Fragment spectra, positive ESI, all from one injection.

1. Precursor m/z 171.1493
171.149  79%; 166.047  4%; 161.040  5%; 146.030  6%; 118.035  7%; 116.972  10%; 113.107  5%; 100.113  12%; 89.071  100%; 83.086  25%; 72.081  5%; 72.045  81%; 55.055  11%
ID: Likely formula C9H18N2O ([M+H]+, ion C9H19N2O+). Confidence 0.88. Observed at 863 s.
Chance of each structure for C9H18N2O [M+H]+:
  3-Cyclohexyl-1,1-dimethylurea, CN(C)C(=O)NC1CCCCC1: 0.14
  not listed: 0.86
Peaks:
  55.055 = C4H7+ (C5H12N2O lost)
  72.045 = C3H6NO+ (C6H13N lost)
  72.081 = C4H10N+ (C5H9NO lost)
  83.086 = C6H11+ (C3H8N2O lost)
  89.071 = C3H9N2O+ (C6H10 lost)
  100.113 = C6H14N+ (C3H5NO lost)
  113.107 = C6H13N2+ (C3H6O lost)
  171.149 = C9H19N2O+ (precursor)

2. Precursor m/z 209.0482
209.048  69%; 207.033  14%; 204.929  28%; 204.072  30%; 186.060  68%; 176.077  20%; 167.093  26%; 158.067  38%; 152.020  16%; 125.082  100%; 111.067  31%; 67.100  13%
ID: Reads as inorganic or metal-containing ion. This scan alone may not settle the call. Confidence 0.78. Observed at 863 s.

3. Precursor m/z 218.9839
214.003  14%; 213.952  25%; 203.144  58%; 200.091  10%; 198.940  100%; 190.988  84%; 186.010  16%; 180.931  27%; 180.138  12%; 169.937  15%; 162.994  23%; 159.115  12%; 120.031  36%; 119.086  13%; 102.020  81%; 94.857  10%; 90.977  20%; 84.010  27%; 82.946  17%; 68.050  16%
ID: No confident formula. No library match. Observed at 864 s.

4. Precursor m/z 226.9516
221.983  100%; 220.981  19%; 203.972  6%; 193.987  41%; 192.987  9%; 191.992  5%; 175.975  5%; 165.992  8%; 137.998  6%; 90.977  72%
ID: Reads as inorganic or metal-containing ion. Confidence 0.80. Observed at 864 s.

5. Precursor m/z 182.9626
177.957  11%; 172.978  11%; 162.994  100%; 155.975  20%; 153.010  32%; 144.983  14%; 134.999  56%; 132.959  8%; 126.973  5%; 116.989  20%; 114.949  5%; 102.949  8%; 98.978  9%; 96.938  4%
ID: Reads as inorganic or metal-containing ion. Confidence 0.80. Observed at 865 s.

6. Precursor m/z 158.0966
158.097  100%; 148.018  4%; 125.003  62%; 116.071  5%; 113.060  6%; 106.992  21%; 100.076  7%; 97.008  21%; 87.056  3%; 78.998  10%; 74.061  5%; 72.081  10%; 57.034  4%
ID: No confident formula. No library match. Observed at 865 s.

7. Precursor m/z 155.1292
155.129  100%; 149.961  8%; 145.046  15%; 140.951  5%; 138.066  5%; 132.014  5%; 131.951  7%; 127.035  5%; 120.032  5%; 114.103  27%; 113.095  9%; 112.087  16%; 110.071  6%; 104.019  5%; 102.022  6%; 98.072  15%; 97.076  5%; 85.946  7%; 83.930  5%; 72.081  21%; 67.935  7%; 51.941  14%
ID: Ion formula C7H15N4+; adduct and structure open. Observed at 866 s.

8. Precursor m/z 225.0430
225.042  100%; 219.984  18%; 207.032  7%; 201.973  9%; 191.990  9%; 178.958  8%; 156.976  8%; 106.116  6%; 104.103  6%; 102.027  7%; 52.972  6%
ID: Reads as inorganic or metal-containing ion. This scan alone may not settle the call. Confidence 0.78. Observed at 868 s.

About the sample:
Source given for the study: environmental samples
Instrument: Q Exactive HF
Preparation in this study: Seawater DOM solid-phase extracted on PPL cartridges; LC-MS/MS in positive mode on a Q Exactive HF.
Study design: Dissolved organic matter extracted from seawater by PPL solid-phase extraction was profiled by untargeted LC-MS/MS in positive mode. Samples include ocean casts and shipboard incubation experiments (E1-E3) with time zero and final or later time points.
Method: LC-MS/MS positive mode, Q Exactive HF
Material: seawater dissolved organic matter
Setting: incubation experiment E3
Extract: PPL solid-phase extraction
Data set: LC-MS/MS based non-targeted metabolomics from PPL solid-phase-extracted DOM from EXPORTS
